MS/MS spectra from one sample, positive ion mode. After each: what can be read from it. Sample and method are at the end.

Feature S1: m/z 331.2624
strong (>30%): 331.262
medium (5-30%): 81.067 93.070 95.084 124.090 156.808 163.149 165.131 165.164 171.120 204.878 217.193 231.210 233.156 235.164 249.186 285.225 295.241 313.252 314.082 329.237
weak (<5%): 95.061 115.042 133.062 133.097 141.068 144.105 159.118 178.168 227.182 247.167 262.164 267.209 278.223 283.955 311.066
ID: Composition C22H35O2+; not identified further. RT 455 s.

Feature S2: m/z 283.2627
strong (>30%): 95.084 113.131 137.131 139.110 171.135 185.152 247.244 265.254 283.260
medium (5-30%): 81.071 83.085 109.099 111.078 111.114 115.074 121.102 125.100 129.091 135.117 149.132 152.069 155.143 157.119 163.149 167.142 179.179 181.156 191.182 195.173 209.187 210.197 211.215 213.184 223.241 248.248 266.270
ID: Mass differences fit C2H4O2 to 223.241. By mass alone: 155.143 C10H19O+, 83.085 C6H11+. No confident formula. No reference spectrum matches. RT 478 s.

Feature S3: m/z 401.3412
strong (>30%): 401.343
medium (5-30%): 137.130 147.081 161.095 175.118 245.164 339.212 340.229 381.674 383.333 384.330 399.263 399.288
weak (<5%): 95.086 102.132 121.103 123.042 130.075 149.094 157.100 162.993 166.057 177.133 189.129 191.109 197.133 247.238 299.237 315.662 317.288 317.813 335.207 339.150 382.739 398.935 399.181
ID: By mass alone: 157.100 C12H13+. No confident formula. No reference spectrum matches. RT 487 s.

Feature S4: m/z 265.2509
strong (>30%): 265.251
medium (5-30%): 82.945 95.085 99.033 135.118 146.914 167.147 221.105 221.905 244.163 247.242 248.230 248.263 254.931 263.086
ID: Composition C18H33O+; not identified further. This scan alone may not settle the call. RT 479 s.

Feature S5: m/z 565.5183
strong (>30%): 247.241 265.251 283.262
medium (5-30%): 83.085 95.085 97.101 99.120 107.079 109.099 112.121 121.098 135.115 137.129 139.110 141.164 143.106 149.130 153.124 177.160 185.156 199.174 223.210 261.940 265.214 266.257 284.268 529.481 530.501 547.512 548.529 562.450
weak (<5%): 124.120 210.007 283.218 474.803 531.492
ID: Composition C36H69O4+; not identified further. This scan alone may not settle the call. RT 478 s.
Assigned peaks: m/z 283.262 C18H35O2+ | m/z 265.251 C18H33O+ | m/z 247.241 C18H31+ | m/z 143.106 C8H15O2+ | m/z 141.164 C10H21+ | m/z 97.101 C7H13+ | m/z 95.085 C7H11+ | m/z 83.085 C6H11+

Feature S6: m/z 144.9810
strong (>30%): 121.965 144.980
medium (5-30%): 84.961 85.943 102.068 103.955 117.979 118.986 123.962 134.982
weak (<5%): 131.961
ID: Reads as inorganic or metal-containing ion. RT 467 s.

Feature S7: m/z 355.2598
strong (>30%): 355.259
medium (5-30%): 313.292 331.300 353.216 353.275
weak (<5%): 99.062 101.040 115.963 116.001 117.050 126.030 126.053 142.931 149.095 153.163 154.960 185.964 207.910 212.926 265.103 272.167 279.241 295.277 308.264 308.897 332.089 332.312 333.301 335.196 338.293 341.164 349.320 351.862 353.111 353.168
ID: Composition C22H36NaO2+; not identified further. Another ion of the same compound would help confirm this. RT 480 s.

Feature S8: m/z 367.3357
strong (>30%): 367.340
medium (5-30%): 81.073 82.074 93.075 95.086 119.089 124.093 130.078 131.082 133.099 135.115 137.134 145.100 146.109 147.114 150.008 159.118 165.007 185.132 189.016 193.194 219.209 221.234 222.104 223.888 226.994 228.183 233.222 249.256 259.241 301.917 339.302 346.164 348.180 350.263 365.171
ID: By mass alone: 145.100 C11H13+, 95.086 C7H11+. No confident formula. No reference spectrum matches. RT 496 s.

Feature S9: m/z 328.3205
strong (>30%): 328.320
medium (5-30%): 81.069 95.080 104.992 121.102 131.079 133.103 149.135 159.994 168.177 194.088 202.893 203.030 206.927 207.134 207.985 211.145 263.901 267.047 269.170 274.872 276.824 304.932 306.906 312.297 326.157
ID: Composition C20H42NO2+; not identified further. Much of the strong signal is not assigned to this ion. RT 433 s.

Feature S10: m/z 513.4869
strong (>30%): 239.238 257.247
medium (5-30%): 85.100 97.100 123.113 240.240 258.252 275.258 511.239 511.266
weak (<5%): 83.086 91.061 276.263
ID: Composition C32H65O4+; not identified further. This scan alone may not settle the call. RT 462 s.

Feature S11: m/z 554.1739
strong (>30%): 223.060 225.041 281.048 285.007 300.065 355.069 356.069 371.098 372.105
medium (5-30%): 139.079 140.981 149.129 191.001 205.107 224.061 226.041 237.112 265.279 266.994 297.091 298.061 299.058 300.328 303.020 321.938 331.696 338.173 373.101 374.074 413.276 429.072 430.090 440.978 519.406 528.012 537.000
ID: No confident formula. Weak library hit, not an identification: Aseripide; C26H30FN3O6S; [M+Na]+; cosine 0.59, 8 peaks. RT 480 s.

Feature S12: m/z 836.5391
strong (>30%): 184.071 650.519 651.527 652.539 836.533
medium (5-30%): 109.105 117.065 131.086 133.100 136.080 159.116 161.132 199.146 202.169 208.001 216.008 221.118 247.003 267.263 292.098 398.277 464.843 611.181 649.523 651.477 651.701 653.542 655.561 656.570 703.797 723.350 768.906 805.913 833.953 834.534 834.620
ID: Tentative composition C46H79NO10P+. RT 470 s.

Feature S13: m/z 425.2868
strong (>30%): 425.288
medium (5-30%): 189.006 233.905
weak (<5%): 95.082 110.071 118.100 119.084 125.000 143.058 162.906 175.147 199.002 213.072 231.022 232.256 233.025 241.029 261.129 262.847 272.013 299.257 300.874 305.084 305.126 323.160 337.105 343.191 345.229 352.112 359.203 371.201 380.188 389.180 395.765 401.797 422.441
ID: Tentative composition C22H42NaO6+. Another ion of the same compound would help confirm this. RT 435 s.

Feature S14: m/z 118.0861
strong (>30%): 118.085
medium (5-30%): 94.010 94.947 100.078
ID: Composition C5H12NO2+; not identified further. This scan alone may not settle the call. RT 446 s.

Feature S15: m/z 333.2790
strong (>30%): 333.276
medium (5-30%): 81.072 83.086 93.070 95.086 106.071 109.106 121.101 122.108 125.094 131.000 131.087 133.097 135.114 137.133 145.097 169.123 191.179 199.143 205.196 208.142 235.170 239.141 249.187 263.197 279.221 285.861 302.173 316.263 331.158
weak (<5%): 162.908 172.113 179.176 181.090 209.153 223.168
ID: Composition C22H37O2+; not identified further. RT 479 s.

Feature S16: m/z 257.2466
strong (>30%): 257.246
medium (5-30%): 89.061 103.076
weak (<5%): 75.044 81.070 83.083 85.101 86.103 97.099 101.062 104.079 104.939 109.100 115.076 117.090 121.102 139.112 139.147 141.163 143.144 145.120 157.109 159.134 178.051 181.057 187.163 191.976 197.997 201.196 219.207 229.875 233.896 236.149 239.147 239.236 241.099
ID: Composition C16H33O2+; not identified further. Possibly formed in the source. RT 461 s.

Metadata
Species: Mus musculus
Acquired on: Bruker impact HD (Q-TOF)
Preparation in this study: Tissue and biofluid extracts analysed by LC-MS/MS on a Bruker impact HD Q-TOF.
Sample metadata: time: embryonic day 17.5
Project: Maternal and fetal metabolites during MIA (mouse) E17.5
